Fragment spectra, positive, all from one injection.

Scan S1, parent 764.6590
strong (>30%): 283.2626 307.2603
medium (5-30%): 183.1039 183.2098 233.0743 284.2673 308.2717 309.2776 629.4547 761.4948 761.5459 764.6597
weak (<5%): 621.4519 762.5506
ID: Fragments: 309.2776 C20H37O2+, 283.2626 C18H35O2+. Best ion formula, uncertain: C43H90NO9+. It comes off at 10.9 min.
Candidates for C43H86O9 [M+NH4]+, with the chance of each: CCCCCCCCCCCCCCCC(=O)OCCOCCOCCOCCOCCOCCOCCOCCCCCCCCCCCCC (48%); other (52%)

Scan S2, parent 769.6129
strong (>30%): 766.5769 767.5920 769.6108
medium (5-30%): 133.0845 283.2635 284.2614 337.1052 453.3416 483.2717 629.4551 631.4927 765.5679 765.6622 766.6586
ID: Best ion formula, uncertain: C43H86NaO9+. This ion alone may not settle the call. It comes off at 11.0 min.

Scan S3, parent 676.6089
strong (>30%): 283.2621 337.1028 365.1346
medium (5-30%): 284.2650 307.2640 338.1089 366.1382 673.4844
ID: [M+NH4]+ of C39H78O7; probably CCCCCCCCCCCCCCCC(=O)OCCOCCOCCOCCOCCOCCCCCCCCCCCCC or a near isomer. It comes off at 11.0 min.

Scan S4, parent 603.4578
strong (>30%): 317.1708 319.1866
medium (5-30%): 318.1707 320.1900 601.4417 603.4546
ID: Fragment formulas: 319.1866 C17H28NaO4+, 317.1708 C17H26NaO4+. Best ion formula, uncertain: C35H64NaO6+. It comes off at 11.0 min.
Candidates for C35H64O6 [M+Na]+, with the chance of each: Giganin, CCCCCCCCCCCCCCC(O)C(O)CCC=CCCC(O)CCCCCC(O)CC1=CC(C)OC1=O (10%); Murisolin, CCCCCCCCCCCCC(O)C1CCC(C(O)CCCCCCCCCCC(O)CC2=CC(C)OC2=O)O1 (5%); CCCCCCCCCCCCCCC(O)C1CC(O)C(CCCCCCCCCC(O)CC2=CC(C)OC2=O)O1 (4%); Corossoline, CCCCCCCCCCCCC(O)C1CCC(C(O)CCCCC(O)CCCCCCCC2=CC(C)OC2=O)O1 (4%); Longifolicin, CCCCCCCCCCCCCCC(O)C1CCC(C(O)CCC(O)CCCCCCCC2=CC(C)OC2=O)O1 (3%); other (74%)

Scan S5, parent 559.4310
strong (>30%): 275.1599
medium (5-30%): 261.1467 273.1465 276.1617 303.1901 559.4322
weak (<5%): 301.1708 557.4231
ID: Best ion formula, uncertain: C33H60NaO5+. This scan alone may not settle the call. It comes off at 10.8 min.

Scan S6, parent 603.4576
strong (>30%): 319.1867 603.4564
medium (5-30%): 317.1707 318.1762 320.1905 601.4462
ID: Assigned ions: 319.1867 C17H28NaO4+, 317.1707 C17H26NaO4+. Best ion formula, uncertain: C35H64NaO6+. It comes off at 11.0 min.
Candidates for C35H64O6 [M+Na]+, with the chance of each: Giganin, CCCCCCCCCCCCCCC(O)C(O)CCC=CCCC(O)CCCCCC(O)CC1=CC(C)OC1=O (10%); Murisolin, CCCCCCCCCCCCC(O)C1CCC(C(O)CCCCCCCCCCC(O)CC2=CC(C)OC2=O)O1 (5%); CCCCCCCCCCCCCCC(O)C1CC(O)C(CCCCCCCCCC(O)CC2=CC(C)OC2=O)O1 (4%); Corossoline, CCCCCCCCCCCCC(O)C1CCC(C(O)CCCCC(O)CCCCCCCC2=CC(C)OC2=O)O1 (4%); Longifolicin, CCCCCCCCCCCCCCC(O)C1CCC(C(O)CCC(O)CCCCCCCC2=CC(C)OC2=O)O1 (3%); other (74%)

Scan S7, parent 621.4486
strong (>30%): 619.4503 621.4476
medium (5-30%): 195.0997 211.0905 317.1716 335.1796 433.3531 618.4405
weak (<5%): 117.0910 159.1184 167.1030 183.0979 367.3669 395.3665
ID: Best ion formula, uncertain: C38H62NaO5+. This ion alone may not settle the call. It comes off at 10.9 min.

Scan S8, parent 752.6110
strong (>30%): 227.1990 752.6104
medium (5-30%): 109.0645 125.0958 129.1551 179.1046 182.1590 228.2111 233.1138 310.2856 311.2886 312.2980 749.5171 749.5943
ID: Small ions: 125.0958 C8H13O+, 109.0645 C7H9O+. No confident formula. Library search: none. It comes off at 11.0 min.

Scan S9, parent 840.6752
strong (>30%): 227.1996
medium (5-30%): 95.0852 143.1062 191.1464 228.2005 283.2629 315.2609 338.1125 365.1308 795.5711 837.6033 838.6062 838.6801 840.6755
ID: Small ions: 143.1062 C8H15O2+, 95.0852 C7H11+. No confident formula. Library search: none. It comes off at 11.1 min.

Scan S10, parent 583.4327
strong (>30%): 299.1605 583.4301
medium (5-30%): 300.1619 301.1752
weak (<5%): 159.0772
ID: Best ion formula, uncertain: C37H59O5+. This scan alone may not settle the call. Much of the strong signal is not assigned to this ion. It comes off at 10.9 min.

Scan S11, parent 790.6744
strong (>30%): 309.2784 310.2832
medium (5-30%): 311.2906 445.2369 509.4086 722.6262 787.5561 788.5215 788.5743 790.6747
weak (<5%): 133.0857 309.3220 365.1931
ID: C45H92NO9+; most likely C45H88O9 as [M+NH4]+. No structure assigned. This scan alone may not settle the call. It comes off at 10.9 min.
Candidates for C45H88O9 [M+NH4]+, with the chance of each: CCCCCCCCC=CCCCCCCCC(=O)OCCOCCOCCOCCOCCOCCOCCOCCCCCCCCCCCCC (in silico) (15%); other (85%)

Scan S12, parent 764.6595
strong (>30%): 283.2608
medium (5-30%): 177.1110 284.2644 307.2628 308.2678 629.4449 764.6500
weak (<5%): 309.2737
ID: Best ion formula, uncertain: C43H90NO9+. This scan alone may not settle the call. It comes off at 11.0 min.

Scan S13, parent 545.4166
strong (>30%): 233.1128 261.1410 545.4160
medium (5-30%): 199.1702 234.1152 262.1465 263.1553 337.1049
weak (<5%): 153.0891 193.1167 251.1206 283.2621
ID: Best ion formula, uncertain: C32H58NaO5+. This scan alone may not settle the call. It comes off at 11.0 min.

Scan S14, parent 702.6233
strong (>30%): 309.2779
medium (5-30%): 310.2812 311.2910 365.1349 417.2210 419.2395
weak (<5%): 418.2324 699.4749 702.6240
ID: Best ion formula, uncertain: C41H84NO7+. It comes off at 11.1 min.

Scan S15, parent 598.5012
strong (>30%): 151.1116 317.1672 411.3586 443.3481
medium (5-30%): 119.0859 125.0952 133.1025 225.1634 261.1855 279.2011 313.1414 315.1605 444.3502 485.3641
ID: Small ions: 151.1116 C10H15O+, 119.0859 C9H11+. No confident formula. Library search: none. It comes off at 11.0 min.

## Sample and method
Source: Homo sapiens
Acquired on: maXis
Study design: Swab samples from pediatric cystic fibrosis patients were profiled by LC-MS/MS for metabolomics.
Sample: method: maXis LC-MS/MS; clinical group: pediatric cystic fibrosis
Study: Pediatric CF samples
Tags: Cystic fibrosis, pediatric
Repository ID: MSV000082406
